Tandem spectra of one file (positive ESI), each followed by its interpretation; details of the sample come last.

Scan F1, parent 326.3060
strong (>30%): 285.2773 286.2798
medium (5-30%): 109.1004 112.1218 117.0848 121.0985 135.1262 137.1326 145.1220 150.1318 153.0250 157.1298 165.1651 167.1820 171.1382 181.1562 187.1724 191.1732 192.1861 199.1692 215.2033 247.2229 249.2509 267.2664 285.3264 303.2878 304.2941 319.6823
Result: Best ion formula, uncertain: C20H40NO2+. This scan alone may not settle the call. Estimated probability 0.73. Retention 1.5 min.
Assigned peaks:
  m/z 109.1004 C8H13+
  m/z 137.1326 C10H17+ loss of C10H23NO2
  m/z 145.1220 C8H17O2+ loss of C12H23N
  m/z 171.1382 C10H19O2+ loss of C10H21N
  m/z 181.1562 C12H21O+ loss of C8H19NO
  m/z 199.1692 C12H23O2+ loss of C8H17N
  m/z 267.2664 C18H35O+ loss of C2H5NO
  m/z 285.2773 C18H37O2+ loss of C2H3N

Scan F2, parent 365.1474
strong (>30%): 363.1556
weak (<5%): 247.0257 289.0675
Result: Best ion formula, uncertain: C19H22N2NaO4+. This ion alone may not settle the call. Much of the strong signal is not assigned to this ion. Retention 5.6 min.

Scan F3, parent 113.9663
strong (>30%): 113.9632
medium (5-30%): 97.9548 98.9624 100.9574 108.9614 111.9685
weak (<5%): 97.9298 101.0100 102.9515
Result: Reads as inorganic or metal-containing ion. Estimated probability 0.80. Retention 9.9 min.

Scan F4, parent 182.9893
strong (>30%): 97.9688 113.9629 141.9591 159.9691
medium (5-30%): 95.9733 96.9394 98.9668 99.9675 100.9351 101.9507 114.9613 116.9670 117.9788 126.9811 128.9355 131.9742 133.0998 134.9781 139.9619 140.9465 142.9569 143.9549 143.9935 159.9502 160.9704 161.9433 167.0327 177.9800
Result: Reads as inorganic or metal-containing ion. Estimated probability 0.80. Retention 10.0 min.

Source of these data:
Organism or sample type: Homo sapiens
MS platform: maXis
Material: skin swab
Dataset: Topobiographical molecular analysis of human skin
